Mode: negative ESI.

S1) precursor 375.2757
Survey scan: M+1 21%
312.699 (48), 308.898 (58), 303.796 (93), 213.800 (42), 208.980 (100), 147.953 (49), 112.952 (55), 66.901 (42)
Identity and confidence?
Ion formula probably C20H39O6-. A better scan would help confirm this. Some main peaks are unassigned, so the spectrum may be mixed. tR 10.3 min. Energy setting: 40.

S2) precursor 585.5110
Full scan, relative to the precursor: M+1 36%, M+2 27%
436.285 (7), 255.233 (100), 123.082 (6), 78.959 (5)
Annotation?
Ion formula probably C35H69O6-. tR 10.3 min. Energy setting: 40.
Peak assignments: 123.082 = C8H11O-; 255.233 = C16H31O2-

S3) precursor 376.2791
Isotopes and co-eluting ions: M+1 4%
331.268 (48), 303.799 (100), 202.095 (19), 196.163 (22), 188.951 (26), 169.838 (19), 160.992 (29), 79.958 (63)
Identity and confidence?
Ion formula probably C20H39O6-. The selected precursor is its M+1 isotope peak. tR 10.3 min. Energy setting: 40.

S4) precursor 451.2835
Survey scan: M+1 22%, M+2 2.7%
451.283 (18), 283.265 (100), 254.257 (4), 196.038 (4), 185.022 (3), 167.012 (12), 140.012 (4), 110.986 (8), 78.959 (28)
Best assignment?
[M-H]- of C22H45O7P; probably CCCCCCCCCCCCCCCCCC(=O)OCC(O)COP(=O)(O)OC or a near isomer. tR 10.3 min. Energy setting: 40.
Possible structures for C22H45O7P [M-H]- (probability): CCCCCCCCCCCCCCCCCC(=O)OCC(O)COP(=O)(O)OC: 0.71; CCCCCCCCCCCCCCCCCC(=O)OC(CO)COP(=O)(O)OC (in silico): 0.03; something else: 0.26
Peak assignments: 78.959 = O3P-; 110.986 = CH4O4P-; 167.012 = C4H8O5P-; 283.265 = C18H35O2-; 451.283 = C22H44O7P- (precursor)

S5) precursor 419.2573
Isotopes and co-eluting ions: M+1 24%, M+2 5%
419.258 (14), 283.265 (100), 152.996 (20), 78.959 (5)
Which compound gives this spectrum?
Tentatively CPA(18:0/0:0), CCCCCCCCCCCCCCCCCC(=O)OCC1COP(=O)(O)O1 or a related isomer (C21H41O6P, [M-H]-). Likely class: Glycerophospholipids. tR 10.3 min. Energy setting: 40.
Possible structures for C21H41O6P [M-H]- (probability): CPA(18:0/0:0), CCCCCCCCCCCCCCCCCC(=O)OCC1COP(=O)(O)O1: 0.59; something else: 0.41
Peak assignments: 78.959 = O3P-; 152.996 = C3H6O5P-; 283.265 = C18H35O2-; 419.258 = C21H40O6P- (precursor)

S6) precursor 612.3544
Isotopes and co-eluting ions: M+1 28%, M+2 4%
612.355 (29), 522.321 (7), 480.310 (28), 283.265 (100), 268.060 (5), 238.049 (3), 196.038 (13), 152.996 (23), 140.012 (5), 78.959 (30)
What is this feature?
Losses from the precursor: C5H8O4 to 480.310. Formula candidates: C28H55NO11P- 0.80. Assuming C28H55NO11P-: fragment formulas: 522.321 C25H49NO8P-, 480.310 C23H47NO7P-, 283.265 C18H35O2-, 268.060 C8H15NO7P-, 196.038 C5H11NO5P-, 152.996 C3H6O5P-, 140.012 C2H7NO4P-, 78.959 O3P-. tR 10.3 min. Energy setting: 40.

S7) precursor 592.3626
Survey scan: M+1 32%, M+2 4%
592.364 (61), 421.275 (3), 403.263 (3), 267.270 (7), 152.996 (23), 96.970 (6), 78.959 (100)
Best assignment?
Ion C29H55NO9P-, likely [M-H]- of C29H56NO9P; structure open. Likely class: Glycerophospholipids. tR 10.3 min. Energy setting: 40.
Possible structures for C29H56NO9P [M-H]- (probability): CCCCCCCCCCCCCC(=O)OC(COC(=O)CCCCCCCCCNC(C)=O)COP(=O)(O)O: 0.08; CCCCCCCC(=O)OC(COC(=O)CCCCCCCCCCCCCCCNC(C)=O)COP(=O)(O)O: 0.08; CCCCCCCCC(=O)OC(COC(=O)CCCCCCCCCCCCCCNC(C)=O)COP(=O)(O)O: 0.07; CCCCCCCCCCCCCCCC(=O)OC(COC(=O)CCCCCCCNC(C)=O)COP(=O)(O)O: 0.06; CCCCCCCCCCCC(=O)OC(COC(=O)CCCCCCCCCCCNC(C)=O)COP(=O)(O)O: 0.06; something else: 0.65
Peak assignments: 78.959 = O3P-; 96.970 = H2O4P-; 152.996 = C3H6O5P-; 267.270 = C18H35O-; 592.364 = C29H55NO9P- (precursor)

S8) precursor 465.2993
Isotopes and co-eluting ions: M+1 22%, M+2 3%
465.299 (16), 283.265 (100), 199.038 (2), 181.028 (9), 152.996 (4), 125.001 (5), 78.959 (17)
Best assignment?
Ion C23H46O7P-, likely [M-H]- of C23H47O7P; structure open. tR 10.3 min. Energy setting: 40.
Possible structures for C23H47O7P [M-H]- (probability): CCCCCCCCCCCCCCCCCC(=O)OCC(O)COP(=O)(O)OCC (in silico): 0.17; something else: 0.83
Peak assignments: 78.959 = O3P-; 125.001 = C2H6O4P-; 152.996 = C3H6O5P-; 181.028 = C5H10O5P-; 283.265 = C18H35O2-; 465.299 = C23H46O7P- (precursor)

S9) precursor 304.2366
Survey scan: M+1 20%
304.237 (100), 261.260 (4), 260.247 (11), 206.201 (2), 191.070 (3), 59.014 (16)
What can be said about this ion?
Composition C20H31O2-; not identified further. The selected precursor is its M+1 isotope peak. tR 10.4 min. Energy setting: 40.

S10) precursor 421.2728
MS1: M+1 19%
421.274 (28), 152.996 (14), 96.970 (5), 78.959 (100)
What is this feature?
Ion C21H42O6P-, likely [M-H]- of C21H43O6P; structure open. tR 10.4 min. Energy setting: 40.
Possible structures for C21H43O6P [M-H]- (probability): 1-O-octadecylglycerone 3-phosphate, CCCCCCCCCCCCCCCCCCOCC(=O)COP(=O)(O)O: 0.28; 2,3-dihydroxypropyl [(Z)-octadec-9-enyl] hydrogen phosphate, CCCCCCCCC=CCCCCCCCCOP(=O)(O)OCC(O)CO: 0.03; something else: 0.69
Peak assignments: 78.959 = O3P-; 96.970 = H2O4P-; 152.996 = C3H6O5P-; 421.274 = C21H42O6P- (precursor)

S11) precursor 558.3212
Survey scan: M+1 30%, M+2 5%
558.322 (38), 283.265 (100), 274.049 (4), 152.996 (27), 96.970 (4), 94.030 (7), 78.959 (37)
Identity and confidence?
Formula candidates: C28H49NO8P- 0.75. The first would be C28H50NO8P as [M-H]-. Assuming C28H49NO8P-: peaks explained: 283.265 C18H35O2-, 274.049 C10H13NO6P-, 152.996 C3H6O5P-, 94.030 C5H4NO-, 78.959 O3P-. tR 10.4 min. Energy setting: 40.

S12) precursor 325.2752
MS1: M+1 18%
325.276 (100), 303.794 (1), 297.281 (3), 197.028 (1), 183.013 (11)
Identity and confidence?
Ion formula probably C20H37O3-. tR 10.4 min. Energy setting: 40.

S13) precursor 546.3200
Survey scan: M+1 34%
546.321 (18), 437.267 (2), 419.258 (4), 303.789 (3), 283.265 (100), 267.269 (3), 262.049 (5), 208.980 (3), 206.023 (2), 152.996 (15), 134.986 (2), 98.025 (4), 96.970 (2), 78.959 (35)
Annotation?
Ion formula probably C27H49NO8P-. tR 10.4 min. Energy setting: 40.
Peak assignments: 78.959 = O3P-; 98.025 = C4H4NO2-; 152.996 = C3H6O5P-; 283.265 = C18H35O2-; 419.258 = C21H40O6P-; 546.321 = C27H49NO8P- (precursor)

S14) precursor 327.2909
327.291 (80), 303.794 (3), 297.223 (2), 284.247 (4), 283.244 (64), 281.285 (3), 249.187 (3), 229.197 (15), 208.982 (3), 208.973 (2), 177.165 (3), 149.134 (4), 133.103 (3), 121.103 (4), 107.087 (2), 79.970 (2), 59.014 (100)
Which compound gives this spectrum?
Ion formula probably C20H39O3-. The spectrum may be mixed. tR 10.5 min. Energy setting: 40.
Peak assignments: 59.014 = C2H3O2-; 229.197 = C17H25- (C3H14O3 lost); 327.291 = C20H39O3- (precursor)

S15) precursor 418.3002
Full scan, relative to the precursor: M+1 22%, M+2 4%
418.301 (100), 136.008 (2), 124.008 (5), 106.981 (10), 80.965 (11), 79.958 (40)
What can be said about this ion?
[M-H]- of C22H45NO4S; probably N-eicosanoyl-taurine, CCCCCCCCCCCCCCCCCCCC(=O)NCCS(=O)(=O)O or a near isomer. tR 10.5 min. Energy setting: 40.
Possible structures for C22H45NO4S [M-H]- (probability): N-eicosanoyl-taurine, CCCCCCCCCCCCCCCCCCCC(=O)NCCS(=O)(=O)O: 0.75; something else: 0.25
Peak assignments: 80.965 = HO3S-; 106.981 = C2H3O3S-; 124.008 = C2H6NO3S-; 136.008 = C3H6NO3S-; 418.301 = C22H44NO4S- (precursor)

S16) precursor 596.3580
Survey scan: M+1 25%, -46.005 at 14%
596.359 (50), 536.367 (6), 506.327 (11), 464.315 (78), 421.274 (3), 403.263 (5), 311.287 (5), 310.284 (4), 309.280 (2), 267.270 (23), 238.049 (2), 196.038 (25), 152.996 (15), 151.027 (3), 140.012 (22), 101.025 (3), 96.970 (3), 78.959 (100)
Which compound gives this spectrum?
Ion formula probably C28H55NO10P-. tR 10.5 min. Energy setting: 40.
Peak assignments: 78.959 = O3P-; 140.012 = C2H7NO4P-; 152.996 = C3H6O5P-; 196.038 = C5H11NO5P-; 267.270 = C18H35O-; 403.263 = C21H40O5P-; 464.315 = C23H47NO6P-; 506.327 = C25H49NO7P- (C3H6O3 lost); 596.359 = C28H55NO10P- (precursor)

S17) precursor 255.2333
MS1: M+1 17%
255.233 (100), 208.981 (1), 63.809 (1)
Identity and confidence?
Composition C16H31O2-; not identified further. May be an in-source fragment. tR 10.7 min. Energy setting: 40.

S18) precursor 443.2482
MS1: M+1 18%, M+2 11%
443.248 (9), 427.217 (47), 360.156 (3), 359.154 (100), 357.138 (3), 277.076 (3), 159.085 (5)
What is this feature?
Formula candidates: C23H39O6S- 0.78. The first would be C23H40O6S as [M-H]-. Assuming C23H39O6S-: peaks explained: 427.217 C22H35O6S-, 359.154 C17H27O6S-, 159.085 C8H15OS-. tR 10.7 min. Energy setting: 40.

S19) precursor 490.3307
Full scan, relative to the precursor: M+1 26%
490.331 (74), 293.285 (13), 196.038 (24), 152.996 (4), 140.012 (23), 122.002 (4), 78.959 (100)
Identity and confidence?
Tentatively the lipid LPE O-20:2 (C25H50NO6P, [M-H]-). tR 10.7 min. Energy setting: 40.
Peak assignments: 78.959 = O3P-; 140.012 = C2H7NO4P-; 196.038 = C5H11NO5P-; 293.285 = C20H37O-; 490.331 = C25H49NO6P- (precursor)

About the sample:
Organism or sample type: Homo sapiens
Instrument: Thermo Q Exactive HF-X Orbitrap
This injection: treatment: beta-glucan plus physiologic carbon sources; material: monocytes (cultured cells); method: reversed phase C18, negative mode; chromatography: Reversed phase; ACQUITY UPLC BEH C18 (100 x 2.1mm,1.7um)
Data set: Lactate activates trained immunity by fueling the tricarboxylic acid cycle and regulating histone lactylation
